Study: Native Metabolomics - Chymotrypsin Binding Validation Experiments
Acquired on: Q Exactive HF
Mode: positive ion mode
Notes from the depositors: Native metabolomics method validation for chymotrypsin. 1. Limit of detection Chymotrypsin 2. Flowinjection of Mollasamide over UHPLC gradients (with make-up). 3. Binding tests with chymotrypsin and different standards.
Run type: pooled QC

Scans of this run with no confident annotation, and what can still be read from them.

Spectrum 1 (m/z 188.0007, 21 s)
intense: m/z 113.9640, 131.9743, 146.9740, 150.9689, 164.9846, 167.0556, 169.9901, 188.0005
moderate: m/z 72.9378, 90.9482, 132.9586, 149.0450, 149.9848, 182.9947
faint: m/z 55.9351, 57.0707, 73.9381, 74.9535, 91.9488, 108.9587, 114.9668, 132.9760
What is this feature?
Likely siloxane background ion. Estimated probability 0.95.

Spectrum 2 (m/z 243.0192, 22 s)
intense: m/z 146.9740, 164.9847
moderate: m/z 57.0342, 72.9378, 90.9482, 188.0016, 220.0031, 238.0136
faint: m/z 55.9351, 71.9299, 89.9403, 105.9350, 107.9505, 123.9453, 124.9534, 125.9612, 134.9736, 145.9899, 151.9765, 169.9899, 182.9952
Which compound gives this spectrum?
Likely inorganic or metal-containing ion. Estimated probability 0.80.

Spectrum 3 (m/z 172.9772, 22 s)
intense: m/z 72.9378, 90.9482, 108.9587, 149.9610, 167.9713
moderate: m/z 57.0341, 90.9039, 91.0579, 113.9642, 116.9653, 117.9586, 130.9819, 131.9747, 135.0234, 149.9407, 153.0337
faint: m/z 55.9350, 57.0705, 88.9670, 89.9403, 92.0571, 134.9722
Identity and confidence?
Likely inorganic or metal-containing ion. Estimated probability 0.80.

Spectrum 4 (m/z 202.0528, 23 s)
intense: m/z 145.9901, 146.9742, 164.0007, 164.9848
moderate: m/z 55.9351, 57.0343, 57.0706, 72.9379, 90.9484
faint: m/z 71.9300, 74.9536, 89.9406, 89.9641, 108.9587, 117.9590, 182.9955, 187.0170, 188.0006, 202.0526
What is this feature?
Losses from the precursor: C4H8 to 145.9901. Low-mass fragments fit 57.0706 C4H9+, 57.0343 C3H5O+.

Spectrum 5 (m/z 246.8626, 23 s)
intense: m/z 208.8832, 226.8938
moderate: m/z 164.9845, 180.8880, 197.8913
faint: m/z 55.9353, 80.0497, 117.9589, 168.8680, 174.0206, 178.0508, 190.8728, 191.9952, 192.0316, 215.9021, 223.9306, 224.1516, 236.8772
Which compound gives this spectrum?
Likely inorganic or metal-containing ion. Estimated probability 0.80.

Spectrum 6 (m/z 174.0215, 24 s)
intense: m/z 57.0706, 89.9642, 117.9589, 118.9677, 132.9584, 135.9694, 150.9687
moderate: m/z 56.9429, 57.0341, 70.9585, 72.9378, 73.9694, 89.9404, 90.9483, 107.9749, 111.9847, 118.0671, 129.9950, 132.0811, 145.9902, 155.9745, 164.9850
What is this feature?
Likely inorganic or metal-containing ion. Estimated probability 0.80.

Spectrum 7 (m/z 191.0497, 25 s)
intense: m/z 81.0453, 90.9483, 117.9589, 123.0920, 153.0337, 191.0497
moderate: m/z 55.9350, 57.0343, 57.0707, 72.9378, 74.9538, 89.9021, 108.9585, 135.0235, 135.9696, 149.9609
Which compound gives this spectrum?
Low-mass fragments fit 81.0453 C4H5N2+, 57.0707 C4H9+, 57.0343 C3H5O+.

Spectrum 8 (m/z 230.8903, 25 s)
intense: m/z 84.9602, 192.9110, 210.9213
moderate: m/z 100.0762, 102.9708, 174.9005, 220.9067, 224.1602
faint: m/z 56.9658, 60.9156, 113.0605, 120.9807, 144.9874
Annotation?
Likely inorganic or metal-containing ion. Estimated probability 0.80.

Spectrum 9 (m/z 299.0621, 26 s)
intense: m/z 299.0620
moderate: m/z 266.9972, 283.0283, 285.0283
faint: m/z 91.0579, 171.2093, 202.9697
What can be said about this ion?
Likely metal adduct ion. Estimated probability 0.52.

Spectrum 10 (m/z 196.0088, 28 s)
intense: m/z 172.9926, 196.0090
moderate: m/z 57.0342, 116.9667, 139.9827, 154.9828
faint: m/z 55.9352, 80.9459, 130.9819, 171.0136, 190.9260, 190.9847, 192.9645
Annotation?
Likely inorganic or metal-containing ion. Estimated probability 0.80.

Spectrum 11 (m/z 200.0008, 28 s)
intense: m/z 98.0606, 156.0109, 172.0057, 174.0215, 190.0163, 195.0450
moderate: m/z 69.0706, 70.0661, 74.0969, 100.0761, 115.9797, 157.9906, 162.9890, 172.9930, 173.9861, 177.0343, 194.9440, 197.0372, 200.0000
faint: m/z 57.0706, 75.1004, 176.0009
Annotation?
Probably not a sample metabolite as such: iron adduct ion, FeC6H10NO3+. Estimated probability 0.94.

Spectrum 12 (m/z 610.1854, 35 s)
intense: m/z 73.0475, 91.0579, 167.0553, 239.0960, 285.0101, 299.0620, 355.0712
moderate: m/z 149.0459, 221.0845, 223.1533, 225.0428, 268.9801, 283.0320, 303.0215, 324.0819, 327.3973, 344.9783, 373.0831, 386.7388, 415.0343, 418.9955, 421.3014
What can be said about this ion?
Likely siloxane background ion. Estimated probability 0.95.

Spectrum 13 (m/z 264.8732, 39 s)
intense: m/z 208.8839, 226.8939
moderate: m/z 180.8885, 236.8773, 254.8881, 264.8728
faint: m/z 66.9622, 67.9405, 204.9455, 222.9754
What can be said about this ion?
Likely inorganic or metal-containing ion. Estimated probability 0.80.

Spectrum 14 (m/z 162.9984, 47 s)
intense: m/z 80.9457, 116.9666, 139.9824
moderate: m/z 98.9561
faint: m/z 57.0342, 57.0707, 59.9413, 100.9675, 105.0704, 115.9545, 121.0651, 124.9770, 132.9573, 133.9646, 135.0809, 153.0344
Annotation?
Likely inorganic or metal-containing ion. Estimated probability 0.80.

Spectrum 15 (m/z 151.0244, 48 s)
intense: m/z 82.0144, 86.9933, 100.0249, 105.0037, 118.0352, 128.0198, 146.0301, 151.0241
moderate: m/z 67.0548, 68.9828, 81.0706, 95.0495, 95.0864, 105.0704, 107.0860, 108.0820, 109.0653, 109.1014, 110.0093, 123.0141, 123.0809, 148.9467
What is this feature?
Not annotated.

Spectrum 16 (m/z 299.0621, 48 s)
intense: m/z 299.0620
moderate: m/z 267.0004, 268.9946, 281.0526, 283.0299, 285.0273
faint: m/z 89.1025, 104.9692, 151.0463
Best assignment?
Likely metal adduct ion. Estimated probability 0.52.

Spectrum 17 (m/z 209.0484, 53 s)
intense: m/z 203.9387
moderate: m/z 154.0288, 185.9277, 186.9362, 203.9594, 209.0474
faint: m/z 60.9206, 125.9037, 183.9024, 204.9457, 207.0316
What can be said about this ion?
Likely inorganic or metal-containing ion. Estimated probability 0.80.

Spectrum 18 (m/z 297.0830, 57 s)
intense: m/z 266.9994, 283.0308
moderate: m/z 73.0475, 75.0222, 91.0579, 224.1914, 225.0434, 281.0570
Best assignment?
Probably not a sample metabolite as such: iron adduct ion, FeC10H25O4S+. Estimated probability 0.68.

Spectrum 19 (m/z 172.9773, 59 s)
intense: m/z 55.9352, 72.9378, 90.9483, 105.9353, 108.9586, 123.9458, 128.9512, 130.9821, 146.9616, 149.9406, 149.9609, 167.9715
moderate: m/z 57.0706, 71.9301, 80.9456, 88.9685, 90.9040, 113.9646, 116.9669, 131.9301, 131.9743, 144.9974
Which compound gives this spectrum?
Likely inorganic or metal-containing ion. Estimated probability 0.80.

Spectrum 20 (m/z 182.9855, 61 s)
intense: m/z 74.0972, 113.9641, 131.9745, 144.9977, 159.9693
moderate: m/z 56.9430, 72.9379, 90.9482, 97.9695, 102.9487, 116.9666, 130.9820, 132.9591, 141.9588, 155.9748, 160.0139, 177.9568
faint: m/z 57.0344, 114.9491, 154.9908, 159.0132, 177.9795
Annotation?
Likely inorganic or metal-containing ion. Estimated probability 0.80.

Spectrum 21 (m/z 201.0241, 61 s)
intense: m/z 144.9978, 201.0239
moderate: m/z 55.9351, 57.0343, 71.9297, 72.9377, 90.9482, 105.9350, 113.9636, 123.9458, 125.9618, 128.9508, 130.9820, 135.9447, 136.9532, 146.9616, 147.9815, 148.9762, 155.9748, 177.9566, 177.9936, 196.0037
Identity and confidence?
Likely inorganic or metal-containing ion. Estimated probability 0.80.

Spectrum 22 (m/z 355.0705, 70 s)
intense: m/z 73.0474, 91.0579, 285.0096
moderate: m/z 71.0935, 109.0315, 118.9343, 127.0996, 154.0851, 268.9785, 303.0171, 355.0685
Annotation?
Likely siloxane background ion. Estimated probability 0.95.
